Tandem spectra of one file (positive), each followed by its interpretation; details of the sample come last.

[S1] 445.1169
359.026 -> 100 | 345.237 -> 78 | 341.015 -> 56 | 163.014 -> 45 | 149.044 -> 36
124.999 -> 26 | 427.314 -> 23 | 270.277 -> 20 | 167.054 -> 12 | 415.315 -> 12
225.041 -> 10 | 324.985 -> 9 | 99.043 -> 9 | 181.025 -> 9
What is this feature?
Reads as siloxane background ion. Estimated probability 0.95. RT = 18.3 min

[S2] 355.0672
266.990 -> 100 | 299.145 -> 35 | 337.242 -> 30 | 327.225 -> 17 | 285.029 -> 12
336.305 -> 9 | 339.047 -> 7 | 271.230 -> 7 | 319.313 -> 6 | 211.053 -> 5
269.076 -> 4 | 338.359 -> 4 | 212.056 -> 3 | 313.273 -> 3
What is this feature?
Reads as siloxane background ion. A better scan would help confirm this. Estimated probability 0.93. RT = 18.3 min

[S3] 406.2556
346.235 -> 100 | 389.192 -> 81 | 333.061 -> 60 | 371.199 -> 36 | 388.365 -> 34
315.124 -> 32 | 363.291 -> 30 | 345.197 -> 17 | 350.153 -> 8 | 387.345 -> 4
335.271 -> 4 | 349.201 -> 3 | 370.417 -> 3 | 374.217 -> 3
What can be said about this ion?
Ion formula probably C23H36NO5+. Some main peaks are unassigned, so the spectrum may be mixed. RT = 17.6 min

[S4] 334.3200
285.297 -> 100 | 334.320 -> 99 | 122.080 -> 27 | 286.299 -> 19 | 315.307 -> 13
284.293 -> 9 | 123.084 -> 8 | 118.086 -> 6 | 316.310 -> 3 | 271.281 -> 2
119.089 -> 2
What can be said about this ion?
Fragments with one fitting formula: 122.080 C4H12NO3+, 118.086 C5H12NO2+. RT = 17.4 min

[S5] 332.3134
332.314 -> 100 C19H42NO3+ (precursor) | 122.080 -> 14 C4H12NO3+ | 284.293 -> 11 C18H38NO+ (CH4O2 lost) | 314.304 -> 2 C19H40NO2+ (H2O lost) | 118.086 -> 1 C5H12NO2+
Which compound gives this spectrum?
Ion formula probably C19H42NO3+. Estimated probability 0.62. RT = 17.3 min

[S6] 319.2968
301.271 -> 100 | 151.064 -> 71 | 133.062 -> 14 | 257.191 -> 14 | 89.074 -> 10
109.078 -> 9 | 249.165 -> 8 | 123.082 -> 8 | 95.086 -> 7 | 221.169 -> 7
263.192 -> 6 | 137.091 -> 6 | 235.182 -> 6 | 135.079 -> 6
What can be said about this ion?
The ion is C22H39O+. A better scan would help confirm this. Some main peaks are unassigned, so the spectrum may be mixed. RT = 18.4 min

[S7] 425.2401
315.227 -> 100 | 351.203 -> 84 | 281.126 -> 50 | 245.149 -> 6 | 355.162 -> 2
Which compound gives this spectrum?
Formula candidates: C25H33N2O4+ (score 0.88, explains 89%). Top candidate: [M+H]+ of C25H32N2O4. Under C25H33N2O4+: fragment formulas: 351.203 C22H27N2O2+, 281.126 C17H17N2O2+. RT = 18.6 min

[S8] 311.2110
255.149 -> 100 C14H24O2P+ (C4H8 lost) | 199.087 -> 11 C10H16O2P+
What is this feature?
Ion C18H32O2P+, likely [M+H]+ of C18H31O2P; structure open. Estimated probability 0.79. RT = 17.3 min.
Ranked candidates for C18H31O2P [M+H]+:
  CC(C)(C)c1cc(C(C)(C)C)c(OPO)c(C(C)(C)C)c1 (in silico) 0.15
  something else 0.85

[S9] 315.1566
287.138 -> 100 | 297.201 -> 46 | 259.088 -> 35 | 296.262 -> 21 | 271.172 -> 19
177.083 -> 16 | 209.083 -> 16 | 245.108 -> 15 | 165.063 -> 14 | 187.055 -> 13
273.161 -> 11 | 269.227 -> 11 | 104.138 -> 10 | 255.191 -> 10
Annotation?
Ion formula probably C19H23O4+. A better scan would help confirm this. RT = 17.7 min

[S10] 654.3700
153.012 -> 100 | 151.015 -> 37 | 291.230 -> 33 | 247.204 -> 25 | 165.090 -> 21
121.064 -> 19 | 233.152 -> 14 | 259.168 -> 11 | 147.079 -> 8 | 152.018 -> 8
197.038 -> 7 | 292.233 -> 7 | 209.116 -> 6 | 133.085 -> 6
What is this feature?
Fragments with one fitting formula: 133.085 C6H13O3+, 121.064 C8H9O+. RT = 17.1 min

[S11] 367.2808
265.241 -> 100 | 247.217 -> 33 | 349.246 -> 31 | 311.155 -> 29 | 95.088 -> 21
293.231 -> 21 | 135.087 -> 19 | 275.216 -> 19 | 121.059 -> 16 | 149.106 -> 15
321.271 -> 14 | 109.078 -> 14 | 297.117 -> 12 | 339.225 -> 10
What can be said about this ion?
Ion formula probably C22H39O4+. A better scan would help confirm this. Some main peaks are unassigned, so the spectrum may be mixed. RT = 18.7 min

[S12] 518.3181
459.244 -> 100 C21H41NaO7P+ (C3H9N lost) | 104.106 -> 75 C5H14NO+ | 146.981 -> 33 C2H5NaO4P+ | 313.271 -> 28 C19H37O3+ | 415.218 -> 4
Which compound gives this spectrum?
Likely the lipid LPC 16:0 (C24H50NO7P, [M+Na]+). Estimated probability 0.73. RT = 17.9 min

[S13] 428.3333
165.090 -> 100 C10H13O2+ | 271.152 -> 93 C14H23O5+ | 121.064 -> 82 C8H9O+ | 98.983 -> 69 | 103.075 -> 54 C5H11O2+
133.085 -> 39 | 390.265 -> 38 | 208.951 -> 27 | 226.252 -> 26 C15H32N+ | 209.116 -> 23 C12H17O3+
203.061 -> 20 | 133.064 -> 20 C9H9O+ | 270.277 -> 19 C17H36NO+ | 291.228 -> 19
Identity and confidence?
Ion formula probably C24H46NO5+. Estimated probability 0.83. RT = 17.6 min

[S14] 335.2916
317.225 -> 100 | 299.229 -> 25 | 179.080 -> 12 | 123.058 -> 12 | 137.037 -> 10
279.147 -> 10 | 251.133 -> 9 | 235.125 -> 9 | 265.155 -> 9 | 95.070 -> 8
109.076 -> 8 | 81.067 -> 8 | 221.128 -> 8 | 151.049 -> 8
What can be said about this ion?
Ion formula probably C22H39O2+. A better scan would help confirm this. Some main peaks are unassigned, so the spectrum may be mixed. RT = 18.7 min

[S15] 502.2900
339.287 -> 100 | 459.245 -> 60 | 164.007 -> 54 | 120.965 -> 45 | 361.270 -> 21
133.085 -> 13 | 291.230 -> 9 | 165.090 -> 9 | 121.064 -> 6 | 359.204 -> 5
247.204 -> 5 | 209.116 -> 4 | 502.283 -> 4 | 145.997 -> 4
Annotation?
Fragments with one fitting formula: 133.085 C6H13O3+, 121.064 C8H9O+. RT = 18.2 min

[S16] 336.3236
319.297 -> 100 C22H39O+ (NH3 lost) | 336.324 -> 80 C22H42NO+ (precursor) | 301.287 -> 66 C22H37+ (H2O + NH3 lost) | 95.085 -> 26 C7H11+ | 109.100 -> 24 C8H13+
123.116 -> 17 C9H15+ | 97.101 -> 16 C7H13+ | 135.116 -> 15 C10H15+ | 121.100 -> 13 C9H13+ | 149.131 -> 12 C11H17+
137.131 -> 10 C10H17+ | 114.091 -> 10 C6H12NO+ | 128.106 -> 10 C7H14NO+ | 133.100 -> 10 C10H13+
Which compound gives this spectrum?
Tentatively the lipid FA 22:2 amide (C22H41NO, [M+H]+). Estimated probability 0.81. RT = 18.3 min

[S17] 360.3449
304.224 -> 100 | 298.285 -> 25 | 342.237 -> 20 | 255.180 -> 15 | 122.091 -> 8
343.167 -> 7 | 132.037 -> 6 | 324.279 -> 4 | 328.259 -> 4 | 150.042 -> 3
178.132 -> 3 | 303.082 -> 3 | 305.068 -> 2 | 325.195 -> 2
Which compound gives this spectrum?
Ion formula probably C21H46NO3+. A better scan would help confirm this. RT = 18.6 min

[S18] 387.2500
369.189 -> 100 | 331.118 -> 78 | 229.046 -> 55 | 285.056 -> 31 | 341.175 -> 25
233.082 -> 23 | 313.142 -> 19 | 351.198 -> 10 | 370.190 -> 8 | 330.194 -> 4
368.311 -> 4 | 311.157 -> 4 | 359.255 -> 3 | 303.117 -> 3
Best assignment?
Ion formula probably C24H35O4+. A better scan would help confirm this. Some main peaks are unassigned, so the spectrum may be mixed. RT = 18.9 min

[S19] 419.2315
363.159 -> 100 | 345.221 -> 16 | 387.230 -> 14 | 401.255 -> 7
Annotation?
The ion is C24H36O4P+. May be an in-source fragment. Some main peaks are unassigned, so the spectrum may be mixed. RT = 18.1 min

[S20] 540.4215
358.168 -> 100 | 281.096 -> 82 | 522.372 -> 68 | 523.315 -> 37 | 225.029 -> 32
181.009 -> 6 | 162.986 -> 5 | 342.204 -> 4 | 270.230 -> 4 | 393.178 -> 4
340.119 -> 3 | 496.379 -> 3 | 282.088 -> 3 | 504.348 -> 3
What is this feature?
Ion formula probably C31H58NO6+. RT = 17.9 min

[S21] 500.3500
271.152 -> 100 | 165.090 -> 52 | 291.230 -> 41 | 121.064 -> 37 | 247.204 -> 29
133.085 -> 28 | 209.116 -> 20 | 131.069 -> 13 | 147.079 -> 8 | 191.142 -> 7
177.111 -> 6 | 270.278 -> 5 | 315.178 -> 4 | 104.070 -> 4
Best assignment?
Fragments with one fitting formula: 133.085 C6H13O3+, 131.069 C6H11O3+, 121.064 C8H9O+. RT = 17.2 min

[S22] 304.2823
304.282 -> 100 C17H38NO3+ (precursor) | 256.262 -> 38 C16H34NO+ (CH4O2 lost) | 122.080 -> 16 C4H12NO3+ | 286.272 -> 3 C17H36NO2+ (H2O lost) | 118.085 -> 3 C5H12NO2+
Annotation?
[M+H]+ of C17H37NO3; a weak lead is N,N-bis(2-hydroxyethyl)tridecan-1-amine oxide, CCCCCCCCCCCCC[N+]([O-])(CCO)CCO or something close to it. Estimated probability 0.52. RT = 18.0 min.
Ranked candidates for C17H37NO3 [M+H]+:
  N,N-bis(2-hydroxyethyl)tridecan-1-amine oxide, CCCCCCCCCCCCC[N+]([O-])(CCO)CCO 0.40
  something else 0.60

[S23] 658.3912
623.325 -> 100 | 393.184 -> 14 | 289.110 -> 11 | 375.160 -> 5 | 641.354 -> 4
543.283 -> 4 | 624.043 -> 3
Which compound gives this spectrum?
The ion is C37H56NO9+. A better scan would help confirm this. Some main peaks are unassigned, so the spectrum may be mixed. RT = 18.6 min

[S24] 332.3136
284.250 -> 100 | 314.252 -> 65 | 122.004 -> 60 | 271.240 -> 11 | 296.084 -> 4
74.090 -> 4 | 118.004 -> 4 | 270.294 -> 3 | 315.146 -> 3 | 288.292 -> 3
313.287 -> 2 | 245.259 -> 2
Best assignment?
Ion formula probably C19H42NO3+. A better scan would help confirm this. RT = 18.4 min

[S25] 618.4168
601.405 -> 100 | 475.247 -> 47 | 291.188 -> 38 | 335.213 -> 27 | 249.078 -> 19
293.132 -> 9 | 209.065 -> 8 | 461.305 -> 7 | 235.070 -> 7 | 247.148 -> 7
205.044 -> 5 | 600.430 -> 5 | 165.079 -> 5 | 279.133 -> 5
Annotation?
Ion formula probably C32H60NO10+. A better scan would help confirm this. Some main peaks are unassigned, so the spectrum may be mixed. RT = 17.3 min

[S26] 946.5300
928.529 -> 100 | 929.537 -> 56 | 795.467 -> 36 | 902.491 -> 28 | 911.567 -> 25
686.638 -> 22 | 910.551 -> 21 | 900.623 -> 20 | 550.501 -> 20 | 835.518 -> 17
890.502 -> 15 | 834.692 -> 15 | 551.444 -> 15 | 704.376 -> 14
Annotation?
Ion formula probably C47H80NO18+. RT = 18.6 min

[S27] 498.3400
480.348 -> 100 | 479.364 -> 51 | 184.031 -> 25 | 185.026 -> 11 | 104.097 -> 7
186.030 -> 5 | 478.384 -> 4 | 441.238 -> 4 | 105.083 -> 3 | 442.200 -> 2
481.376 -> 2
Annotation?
Ion formula probably C27H48NO7+. A better scan would help confirm this. Some main peaks are unassigned, so the spectrum may be mixed. RT = 18.0 min

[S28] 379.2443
219.172 -> 100 C15H23O+ | 323.183 -> 65 C18H27O5+ (C4H8 lost) | 379.245 -> 55 C22H35O5+ (precursor) | 161.079 -> 9 C7H13O4+ | 267.121 -> 5 C14H19O5+
163.110 -> 4 C11H15O+
Identity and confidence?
Ion formula probably C22H35O5+. Estimated probability 0.81. RT = 17.1 min.
Ranked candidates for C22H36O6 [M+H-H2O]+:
  CC(C)(C)c1cc(CCC(=O)OCC(CO)(CO)CO)cc(C(C)(C)C)c1O 0.30
  something else 0.70

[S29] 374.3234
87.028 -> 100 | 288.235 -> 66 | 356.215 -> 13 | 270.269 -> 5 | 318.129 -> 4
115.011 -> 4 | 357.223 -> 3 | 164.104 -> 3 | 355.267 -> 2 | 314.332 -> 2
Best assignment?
Ion formula probably C21H44NO4+. A better scan would help confirm this. Some main peaks are unassigned, so the spectrum may be mixed. RT = 17.8 min

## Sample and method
Organism or sample type: Homo sapiens
Mass spectrometer: LTQ Orbitrap Velos
Preparation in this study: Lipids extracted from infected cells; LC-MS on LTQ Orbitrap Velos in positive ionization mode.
Treatment: icSARS-CoV delta ORF6 mutant infection
Strain: 2B4
Time: 0 h post-infection
Material: cells
Method: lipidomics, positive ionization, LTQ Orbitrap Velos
Dose: MOI 5
Dataset: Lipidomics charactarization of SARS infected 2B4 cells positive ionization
Keywords: proteomics
